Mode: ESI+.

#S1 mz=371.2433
79.055|8 [C6H7+]  81.071|10  83.051|4
83.086|29 [C6H11+]  85.066|4  91.056|8
93.070|28 [C7H9+]  95.050|4  95.087|10
97.102|83 [C7H13+]  98.106|5  107.086|21 [C8H11+]
109.101|28 [C8H13+]  111.082|11  121.103|4
125.096|100  126.100|9  127.112|54 [C8H15O+]
128.117|6  135.080|9 [C9H11O+]  139.113|3
143.107|7 [C8H15O2+]  149.062|6  153.091|8 [C9H13O2+]
171.102|13 [C9H15O3+]  175.099|3  189.112|79 [C9H17O4+ (C11H18O2 lost)]
190.115|8  203.131|3  227.127|29 [C12H19O4+ (C8H16O2 lost)]
228.135|4  268.263|54  269.267|11
371.243|94 [precursor]
-> C20H35O6+; most likely C20H34O6 as [M+H]+. No structure assigned. Retention time: 304 s.

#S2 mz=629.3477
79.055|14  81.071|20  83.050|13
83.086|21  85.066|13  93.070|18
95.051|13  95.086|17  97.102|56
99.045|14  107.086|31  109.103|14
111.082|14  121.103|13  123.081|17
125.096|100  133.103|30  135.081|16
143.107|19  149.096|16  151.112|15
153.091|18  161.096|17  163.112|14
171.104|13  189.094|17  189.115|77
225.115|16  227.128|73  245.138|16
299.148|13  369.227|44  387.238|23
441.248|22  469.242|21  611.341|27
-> Small ions: 163.112 C11H15O+, 149.096 C10H13O+, 143.107 C8H15O2+, 135.081 C9H11O+, 107.086 C8H11+, 99.045 C5H7O2+, 97.102 C7H13+, 95.086 C7H11+, 93.070 C7H9+, 83.086 C6H11+, 81.071 C6H9+, 79.055 C6H7+. Retention time: 295 s.

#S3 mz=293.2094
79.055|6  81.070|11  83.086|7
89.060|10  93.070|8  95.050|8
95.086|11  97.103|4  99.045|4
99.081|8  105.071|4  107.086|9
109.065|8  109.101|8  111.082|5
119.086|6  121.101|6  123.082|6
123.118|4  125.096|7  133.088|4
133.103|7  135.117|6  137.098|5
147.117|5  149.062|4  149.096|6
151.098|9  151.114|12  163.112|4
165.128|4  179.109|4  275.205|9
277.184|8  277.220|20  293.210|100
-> Ion formula C18H29O3+; adduct and structure open. Retention time: 305 s.

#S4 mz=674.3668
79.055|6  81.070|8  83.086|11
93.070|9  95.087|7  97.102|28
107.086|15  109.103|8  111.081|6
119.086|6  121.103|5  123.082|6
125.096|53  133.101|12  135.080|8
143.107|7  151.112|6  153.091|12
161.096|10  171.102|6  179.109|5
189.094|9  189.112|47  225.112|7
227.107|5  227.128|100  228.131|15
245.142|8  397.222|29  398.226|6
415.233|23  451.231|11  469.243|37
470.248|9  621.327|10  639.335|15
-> Small ions: 171.102 C9H15O3+, 151.112 C10H15O+, 143.107 C8H15O2+, 133.101 C10H13+, 119.086 C9H11+, 111.081 C7H11O+, 107.086 C8H11+, 97.102 C7H13+, 93.070 C7H9+, 83.086 C6H11+, 81.070 C6H9+, 79.055 C6H7+. Retention time: 298 s.

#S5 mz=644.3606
79.056|14  81.071|26 [C6H9+]  83.050|15
83.087|15  89.060|23 [C4H9O2+]  93.071|24
95.051|13  95.086|27 [C7H11+]  97.066|16
97.103|29  99.045|16  105.071|15
107.086|40 [C8H11+]  109.101|25 [C8H13+]  111.082|16
119.087|20  121.103|19  123.082|18
125.096|62  133.103|26  135.082|17
135.119|15  145.103|17  149.060|100 [C9H9O2+]
149.098|13  151.112|21 [C10H15O+]  153.093|15
189.112|40 [C9H17O4+]  213.115|16 [C14H15NO+•]  227.127|93 [C12H19O4+]
253.147|14 [C17H19NO+•]  331.194|29 [C23H25NO+•]  337.104|43
383.213|13  423.237|24 [C21H36NaO7+]  441.258|15
-> Ion formula probably C30H55NNaO12+. Another ion of the same compound would help confirm this. Retention time: 302 s.

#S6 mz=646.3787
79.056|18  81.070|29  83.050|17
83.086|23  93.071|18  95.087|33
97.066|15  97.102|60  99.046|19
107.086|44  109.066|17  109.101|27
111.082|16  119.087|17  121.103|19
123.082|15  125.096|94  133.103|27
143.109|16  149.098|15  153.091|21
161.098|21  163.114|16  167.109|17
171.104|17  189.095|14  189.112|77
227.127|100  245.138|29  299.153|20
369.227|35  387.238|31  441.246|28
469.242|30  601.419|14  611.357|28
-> Small ions: 109.101 C8H13+, 107.086 C8H11+, 97.102 C7H13+, 83.086 C6H11+, 81.070 C6H9+. Retention time: 297 s.

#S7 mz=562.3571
79.055|19 [C6H7+]  81.071|25 [C6H9+]  83.050|19 [C5H7O+]
83.086|40 [C6H11+]  93.071|24 [C7H9+]  95.086|59 [C7H11+]
97.066|17  97.102|48 [C7H13+]  99.045|19 [C5H7O2+]
107.086|38 [C8H11+]  109.066|17 [C7H9O+]  109.102|40 [C8H13+]
111.081|29 [C7H11O+]  119.087|19  123.082|22
125.096|100  141.092|19  143.108|21 [C8H15O2+]
153.093|17  171.103|18  175.098|27
189.112|84 [C9H17O4+]  213.112|26 [C11H17O4+]  227.128|77 [C12H19O4+]
245.141|25 [C15H19NO2+•]  355.212|30 [C19H31O6+]  357.232|26
363.215|31  369.231|23  385.220|41
387.241|18  421.256|41  447.273|40
505.316|39  527.320|52 [C28H47O9+ (H2O + NH3 lost)]  528.334|19
-> Ion formula probably C28H52NO10+. Retention time: 297 s.

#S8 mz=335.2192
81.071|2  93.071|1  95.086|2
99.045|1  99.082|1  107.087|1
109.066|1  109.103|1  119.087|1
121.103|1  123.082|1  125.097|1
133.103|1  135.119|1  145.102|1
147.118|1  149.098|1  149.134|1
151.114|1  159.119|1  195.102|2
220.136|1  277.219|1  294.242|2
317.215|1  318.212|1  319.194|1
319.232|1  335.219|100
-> Ion formula probably C18H32NaO4+. A better scan would help confirm this. Retention time: 296 s.

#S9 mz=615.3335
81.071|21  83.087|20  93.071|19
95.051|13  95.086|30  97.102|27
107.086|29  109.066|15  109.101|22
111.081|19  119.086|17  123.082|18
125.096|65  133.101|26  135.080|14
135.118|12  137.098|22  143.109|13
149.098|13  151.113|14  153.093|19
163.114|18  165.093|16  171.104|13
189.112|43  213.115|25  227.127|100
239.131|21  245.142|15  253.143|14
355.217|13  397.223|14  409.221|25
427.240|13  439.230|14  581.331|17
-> Small ions: 135.080 C9H11O+, 133.101 C10H13+, 119.086 C9H11+, 111.081 C7H11O+, 109.101 C8H13+, 107.086 C8H11+, 97.102 C7H13+, 95.086 C7H11+. Retention time: 297 s.

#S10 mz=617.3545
79.055|10  81.070|24 [C6H9+]  83.087|17
93.070|13 [C7H9+]  95.086|18 [C7H11+]  97.066|11
97.102|48 [C7H13+]  107.086|25 [C8H11+]  109.101|16 [C8H13+]
111.081|13 [C7H11O+]  121.103|24  123.082|11
125.096|79  133.103|13  135.082|9
139.112|23 [C9H15O+]  143.108|11  149.098|11
151.112|12 [C10H15O+]  153.091|24 [C9H13O2+]  171.101|12 [C9H15O3+]
189.112|64 [C9H17O4+]  203.128|25 [C10H19O4+]  227.127|100 [C12H19O4+]
228.131|13  241.143|36 [C13H21O4+]  245.139|17 [C12H21O5+]
393.229|12 [C22H33O6+]  397.221|18 [C21H33O7+]  411.237|38 [C22H35O7+]
415.232|19 [C21H35O8+]  429.248|36 [C22H37O8+ (C9H16O4 lost)]  430.260|10
563.333|9  581.331|21 [C31H49O10+ (2 H2O lost)]  599.342|13 [C31H51O11+ (H2O lost)]
-> Ion formula probably C31H53O12+. Retention time: 299 s.

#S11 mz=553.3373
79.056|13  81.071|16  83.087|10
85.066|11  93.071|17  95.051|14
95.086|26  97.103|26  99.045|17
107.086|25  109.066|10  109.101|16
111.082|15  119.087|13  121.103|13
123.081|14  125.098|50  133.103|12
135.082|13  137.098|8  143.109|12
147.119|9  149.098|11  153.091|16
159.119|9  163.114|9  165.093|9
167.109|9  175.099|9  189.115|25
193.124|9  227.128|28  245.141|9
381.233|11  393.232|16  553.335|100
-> Small ions: 109.101 C8H13+, 107.086 C8H11+, 99.045 C5H7O2+, 95.086 C7H11+. Retention time: 299 s.

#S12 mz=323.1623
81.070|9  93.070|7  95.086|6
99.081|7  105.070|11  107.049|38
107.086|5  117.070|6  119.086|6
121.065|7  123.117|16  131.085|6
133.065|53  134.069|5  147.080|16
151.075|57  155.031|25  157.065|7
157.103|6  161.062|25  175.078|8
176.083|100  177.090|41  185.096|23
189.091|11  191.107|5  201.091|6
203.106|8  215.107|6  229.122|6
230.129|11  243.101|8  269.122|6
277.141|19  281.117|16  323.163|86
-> Mass differences fit C3H6 to 281.117. Small ions: 131.085 C10H11+, 123.117 C9H15+, 121.065 C8H9O+, 119.086 C9H11+, 117.070 C9H9+, 107.086 C8H11+, 107.049 C7H7O+, 105.070 C8H9+, 99.081 C6H11O+, 95.086 C7H11+, 93.070 C7H9+, 81.070 C6H9+. Retention time: 298 s.

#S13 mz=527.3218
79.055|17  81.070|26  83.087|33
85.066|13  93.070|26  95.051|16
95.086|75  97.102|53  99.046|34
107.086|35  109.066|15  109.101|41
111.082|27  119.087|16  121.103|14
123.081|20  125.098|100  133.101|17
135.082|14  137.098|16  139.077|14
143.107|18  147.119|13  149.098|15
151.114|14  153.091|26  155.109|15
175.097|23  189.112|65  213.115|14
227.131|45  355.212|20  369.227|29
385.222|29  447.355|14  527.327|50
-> Small ions: 143.107 C8H15O2+, 133.101 C10H13+, 109.101 C8H13+, 107.086 C8H11+, 97.102 C7H13+, 95.086 C7H11+, 93.070 C7H9+, 81.070 C6H9+. Retention time: 296 s.

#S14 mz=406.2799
81.071|6  83.087|10  93.071|5
95.086|7 [C7H11+]  97.066|4  97.102|31 [C7H13+]
107.086|12 [C8H11+]  109.102|11 [C8H13+]  121.103|4
125.096|48  126.101|5  127.113|28
135.080|7 [C9H11O+]  143.108|4  145.124|5
149.061|4  149.098|4  153.093|5
171.101|10 [C9H15O3+]  189.112|53 [C9H17O4+]  190.118|4
201.148|77 [C11H21O3+]  202.152|9  227.128|69
228.131|11  245.138|42 [C12H21O5+ (C8H19NO2 lost)]  246.145|7
249.150|6  338.113|5  371.243|100 [C20H35O6+ (H2O + NH3 lost)]
372.246|28
-> Ion formula probably C20H40NO7+. Retention time: 304 s.

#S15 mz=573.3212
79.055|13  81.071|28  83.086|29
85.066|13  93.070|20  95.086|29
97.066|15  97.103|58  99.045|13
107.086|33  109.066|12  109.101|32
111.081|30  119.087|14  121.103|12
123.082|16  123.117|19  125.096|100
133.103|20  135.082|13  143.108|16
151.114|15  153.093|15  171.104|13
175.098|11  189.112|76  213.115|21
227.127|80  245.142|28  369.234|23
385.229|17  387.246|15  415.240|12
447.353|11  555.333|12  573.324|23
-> Small ions: 123.117 C9H15+, 111.081 C7H11O+, 109.101 C8H13+, 107.086 C8H11+, 95.086 C7H11+, 93.070 C7H9+, 83.086 C6H11+, 81.071 C6H9+. Retention time: 302 s.

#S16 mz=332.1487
105.034|11 [C7H5O+ benzoyl]  149.059|100 [C9H9O2+ (C9H13NO3 lost)]  150.063|11
-> Likely Diethylene glycol dibenzoate, O=C(OCCOCCOC(=O)c1ccccc1)c1ccccc1 (C18H18O5, [M+NH4]+). Likely class: Benzene and substituted derivatives. Retention time: 303 s.
Chance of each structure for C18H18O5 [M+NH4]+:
Diethylene glycol dibenzoate, O=C(OCCOCCOC(=O)c1ccccc1)c1ccccc1 (0.86)
not listed (0.14)

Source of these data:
Source given for the study: drinking fountain
Acquired on: Q Exactive
Preparation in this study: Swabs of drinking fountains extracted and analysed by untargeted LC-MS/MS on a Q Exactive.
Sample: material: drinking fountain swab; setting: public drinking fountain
Study: Wide MS Course Human Habitat Group 5
Keywords: Metabolomics, Meta-metabolimcs
